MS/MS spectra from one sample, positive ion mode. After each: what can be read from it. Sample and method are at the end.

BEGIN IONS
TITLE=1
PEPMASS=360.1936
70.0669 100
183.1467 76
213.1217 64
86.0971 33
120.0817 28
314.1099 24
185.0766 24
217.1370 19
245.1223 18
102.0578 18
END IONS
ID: Low-mass fragments fit 120.0817 C8H10N+, 86.0971 C5H12N+. Commonly read as 120.0817 (phenylalanine immonium), 86.0971 (leucine or isoleucine immonium), though other structures fit. Formula: undetermined. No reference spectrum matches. Observed at 6.5 min.

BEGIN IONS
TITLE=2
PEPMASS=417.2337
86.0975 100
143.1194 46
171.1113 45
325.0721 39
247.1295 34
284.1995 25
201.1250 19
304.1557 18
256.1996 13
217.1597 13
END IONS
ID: Assigned ions: 247.1295 C10H19N2O5+, 143.1194 C7H15N2O+, 86.0975 C5H12N+. Tentative composition C18H33N4O7+. Estimated probability 0.64. Observed at 6.5 min.

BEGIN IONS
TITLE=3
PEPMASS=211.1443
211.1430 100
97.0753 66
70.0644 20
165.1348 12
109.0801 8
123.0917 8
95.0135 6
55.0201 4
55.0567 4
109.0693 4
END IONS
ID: Tentative composition C11H19N2O2+. This ion alone may not settle the call. Estimated probability 0.71. Observed at 6.5 min.

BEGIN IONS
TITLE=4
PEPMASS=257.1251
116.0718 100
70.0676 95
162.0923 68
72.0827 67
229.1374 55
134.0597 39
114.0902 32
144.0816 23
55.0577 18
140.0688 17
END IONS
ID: Low-mass fragments fit 144.0816 C10H10N+, 116.0718 C5H10NO2+. Formula: undetermined. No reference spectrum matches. Observed at 6.5 min.

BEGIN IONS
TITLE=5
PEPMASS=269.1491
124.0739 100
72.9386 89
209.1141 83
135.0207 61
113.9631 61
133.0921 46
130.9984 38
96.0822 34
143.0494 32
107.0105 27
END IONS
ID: Low-mass fragments fit 96.0822 C6H10N+. Formula: undetermined. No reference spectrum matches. Observed at 6.5 min.

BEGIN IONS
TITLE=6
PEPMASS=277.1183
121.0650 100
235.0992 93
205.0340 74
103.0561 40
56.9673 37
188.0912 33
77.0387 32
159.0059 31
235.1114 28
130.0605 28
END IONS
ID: Low-mass fragments fit 77.0387 C6H5+. Formula: undetermined. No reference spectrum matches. Observed at 6.5 min.

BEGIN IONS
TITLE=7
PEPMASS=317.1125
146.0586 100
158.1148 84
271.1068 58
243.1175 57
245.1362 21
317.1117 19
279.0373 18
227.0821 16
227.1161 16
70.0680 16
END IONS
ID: Precursor loses CH2O2 to 271.1068. Tentative composition C16H17N2O5+. Observed at 6.5 min.

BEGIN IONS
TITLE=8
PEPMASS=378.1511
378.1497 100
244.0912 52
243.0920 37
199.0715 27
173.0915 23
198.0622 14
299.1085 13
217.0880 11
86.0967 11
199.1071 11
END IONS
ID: Tentative composition C17H21N4O6+. The selected precursor is its M+1 isotope peak. Observed at 6.5 min.

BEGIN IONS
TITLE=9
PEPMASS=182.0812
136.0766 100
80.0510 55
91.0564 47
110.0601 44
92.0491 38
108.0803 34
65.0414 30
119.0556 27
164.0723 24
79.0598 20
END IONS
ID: Precursor loses H2O to 164.0723, CH2O2 to 136.0766, C2H2O3 to 108.0803. Likely formula C9H11NO3 ([M+H]+, ion C9H12NO3+). Observed at 6.5 min.

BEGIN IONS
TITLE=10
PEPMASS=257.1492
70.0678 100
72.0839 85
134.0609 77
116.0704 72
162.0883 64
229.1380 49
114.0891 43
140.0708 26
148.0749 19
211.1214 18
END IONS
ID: The ion is C12H21N2O4+. This ion alone may not settle the call. Observed at 6.5 min.

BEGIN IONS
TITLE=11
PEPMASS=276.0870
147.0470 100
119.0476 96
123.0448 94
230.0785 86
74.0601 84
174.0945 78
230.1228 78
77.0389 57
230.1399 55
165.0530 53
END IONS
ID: Assigned ions: 123.0448 C7H7O2+, 77.0389 C6H5+, 74.0601 C3H8NO+. Tentative composition C14H14NO5+. Some main peaks are unassigned, so the spectrum may be mixed. Observed at 6.5 min.

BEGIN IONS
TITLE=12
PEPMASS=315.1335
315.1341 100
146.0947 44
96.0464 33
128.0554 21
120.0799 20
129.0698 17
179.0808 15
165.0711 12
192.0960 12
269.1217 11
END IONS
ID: Tentative composition C17H19N2O4+. Estimated probability 0.57. Observed at 6.5 min.

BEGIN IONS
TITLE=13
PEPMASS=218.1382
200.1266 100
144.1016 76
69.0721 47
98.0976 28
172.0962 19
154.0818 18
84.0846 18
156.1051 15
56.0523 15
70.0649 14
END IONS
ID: Precursor loses C2H6O to 172.0962. The ion is C10H20NO4+. Observed at 6.5 min.

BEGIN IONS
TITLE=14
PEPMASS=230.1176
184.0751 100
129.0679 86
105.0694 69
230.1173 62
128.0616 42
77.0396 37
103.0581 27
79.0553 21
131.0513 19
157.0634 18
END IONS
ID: Low-mass fragments fit 79.0553 C6H7+, 77.0396 C6H5+. Formula: undetermined. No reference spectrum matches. Observed at 6.5 min.

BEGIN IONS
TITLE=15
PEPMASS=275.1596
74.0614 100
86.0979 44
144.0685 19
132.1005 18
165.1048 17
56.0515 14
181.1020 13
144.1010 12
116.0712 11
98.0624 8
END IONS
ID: The ion is C12H23N2O5+. A better scan would help confirm this. Observed at 6.5 min.

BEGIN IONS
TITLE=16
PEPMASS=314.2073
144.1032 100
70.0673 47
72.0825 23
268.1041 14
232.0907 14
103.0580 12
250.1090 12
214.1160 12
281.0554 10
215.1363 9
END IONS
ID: Likely formula C15H27N3O4 ([M+H]+, ion C15H28N3O4+). Some main peaks are unassigned, so the spectrum may be mixed. Observed at 6.5 min.

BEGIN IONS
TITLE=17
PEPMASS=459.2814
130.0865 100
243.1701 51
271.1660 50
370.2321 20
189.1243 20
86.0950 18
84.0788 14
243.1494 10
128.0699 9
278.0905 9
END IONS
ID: Assigned ions: 271.1660 C13H23N2O4+, 243.1701 C12H23N2O3+, 130.0865 C6H12NO2+. Tentative composition C21H39N4O7+. Estimated probability 0.85. Observed at 6.5 min.

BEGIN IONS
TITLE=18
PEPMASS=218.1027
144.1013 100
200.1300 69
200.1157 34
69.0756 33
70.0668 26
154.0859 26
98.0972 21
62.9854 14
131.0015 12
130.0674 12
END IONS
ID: Low-mass fragments fit 98.0972 C6H12N+. Formula: undetermined. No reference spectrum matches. Observed at 6.6 min.

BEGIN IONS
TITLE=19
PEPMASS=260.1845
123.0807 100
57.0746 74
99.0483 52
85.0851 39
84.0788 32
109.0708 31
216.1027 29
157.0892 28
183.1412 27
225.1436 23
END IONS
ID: Tentative composition C13H26NO4+. Observed at 6.6 min.

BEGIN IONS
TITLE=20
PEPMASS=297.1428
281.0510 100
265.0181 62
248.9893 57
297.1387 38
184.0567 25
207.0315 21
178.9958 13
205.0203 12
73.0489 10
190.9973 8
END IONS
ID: Reads as siloxane background ion. Estimated probability 0.95. Observed at 6.6 min.

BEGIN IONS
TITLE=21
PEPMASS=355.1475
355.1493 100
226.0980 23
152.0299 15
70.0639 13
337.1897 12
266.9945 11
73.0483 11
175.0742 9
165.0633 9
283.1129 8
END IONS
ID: The ion is C14H24N2NaO7+. This ion alone may not settle the call. Observed at 6.6 min.

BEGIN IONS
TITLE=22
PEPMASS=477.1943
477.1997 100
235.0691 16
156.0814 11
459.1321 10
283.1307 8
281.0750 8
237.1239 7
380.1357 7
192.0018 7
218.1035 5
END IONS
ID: Likely formula C20H30N4O8 ([M+Na]+, ion C20H30N4NaO8+). Likely class: Carboxylic acids and derivatives. This ion alone may not settle the call. Estimated probability 0.70. Observed at 6.6 min.

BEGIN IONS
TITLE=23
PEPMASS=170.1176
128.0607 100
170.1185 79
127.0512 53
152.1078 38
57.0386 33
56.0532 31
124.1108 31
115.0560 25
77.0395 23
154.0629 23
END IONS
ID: Precursor loses H2O to 152.1078. Likely formula C9H15NO2 ([M+H]+, ion C9H16NO2+). Observed at 6.6 min.

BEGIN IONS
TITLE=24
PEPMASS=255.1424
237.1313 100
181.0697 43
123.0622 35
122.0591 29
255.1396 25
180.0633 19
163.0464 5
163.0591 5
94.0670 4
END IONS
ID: Tentative composition C13H20NO4+. The selected precursor is its M+1 isotope peak. Observed at 6.6 min.

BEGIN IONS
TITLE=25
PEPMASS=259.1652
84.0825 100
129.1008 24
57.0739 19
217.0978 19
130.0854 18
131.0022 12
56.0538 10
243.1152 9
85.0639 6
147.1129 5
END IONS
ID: Low-mass fragments fit 147.1129 C6H15N2O2+. Formula: undetermined. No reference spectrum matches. Observed at 6.6 min.

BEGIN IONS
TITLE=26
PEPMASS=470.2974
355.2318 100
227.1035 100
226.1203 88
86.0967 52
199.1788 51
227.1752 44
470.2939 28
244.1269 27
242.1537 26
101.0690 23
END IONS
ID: Likely formula C22H39N5O6 ([M+H]+, ion C22H40N5O6+). Estimated probability 0.89. Observed at 6.6 min.

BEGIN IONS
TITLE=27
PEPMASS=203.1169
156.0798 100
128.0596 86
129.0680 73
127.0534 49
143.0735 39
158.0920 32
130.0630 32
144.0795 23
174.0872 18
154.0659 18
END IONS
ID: Tentative composition C12H15N2O+. May be an in-source fragment. Some main peaks are unassigned, so the spectrum may be mixed. Observed at 6.6 min.

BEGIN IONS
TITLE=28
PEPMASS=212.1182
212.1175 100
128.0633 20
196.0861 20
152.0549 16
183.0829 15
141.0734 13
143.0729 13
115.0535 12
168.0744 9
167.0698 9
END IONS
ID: Main product ions: 196.0861 C12H10N3+, 115.0535 C9H7+. Likely formula C13H13N3 ([M+H]+, ion C13H14N3+). Observed at 6.6 min.

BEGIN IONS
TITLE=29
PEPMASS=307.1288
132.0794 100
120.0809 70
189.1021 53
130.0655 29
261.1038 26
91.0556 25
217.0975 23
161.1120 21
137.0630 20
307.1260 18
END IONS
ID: Tentative composition C15H19N2O5+. Estimated probability 0.84. Observed at 6.6 min.

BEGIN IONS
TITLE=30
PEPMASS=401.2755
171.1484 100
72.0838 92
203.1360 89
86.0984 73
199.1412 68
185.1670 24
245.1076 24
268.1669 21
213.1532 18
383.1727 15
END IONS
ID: Formula: undetermined. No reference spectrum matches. Observed at 6.6 min.

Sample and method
Source given for the study: vinegar
Mass spectrometer: Agilent 5977B,  TripleTOF5600
This injection: material: commercial vinegar
Dataset: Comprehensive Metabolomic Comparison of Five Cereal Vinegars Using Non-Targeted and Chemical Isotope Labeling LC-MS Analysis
Keywords: GC-MS, LC-MS
